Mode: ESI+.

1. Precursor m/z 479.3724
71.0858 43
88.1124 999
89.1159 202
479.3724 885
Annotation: The ion is C27H52NaO5+. This ion alone may not settle the call. Much of the strong signal is not assigned to this ion. The spectrum may be mixed. Retention 4.4 min. Energy setting: 30.

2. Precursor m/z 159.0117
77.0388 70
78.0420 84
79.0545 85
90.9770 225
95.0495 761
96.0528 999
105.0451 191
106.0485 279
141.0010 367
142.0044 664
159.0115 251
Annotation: Losses from the precursor: H2O to 141.0010. The ion is C6H7O3S+. Much of the strong signal is not assigned to this ion. The spectrum may be mixed. Retention 4.4 min. Energy setting: 30.

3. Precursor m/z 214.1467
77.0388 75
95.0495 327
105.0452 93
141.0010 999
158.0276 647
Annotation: No formula scored well. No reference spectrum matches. The spectrum may be mixed. Retention 4.4 min. Energy setting: 30.

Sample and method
Source: Homo sapiens
Instrument: Thermo Q Exactive Plus Orbitrap
This injection: method: CSH, positive mode; material: jejunum lumen supernatant; time: time point 18; factor: Time point 18
Dataset: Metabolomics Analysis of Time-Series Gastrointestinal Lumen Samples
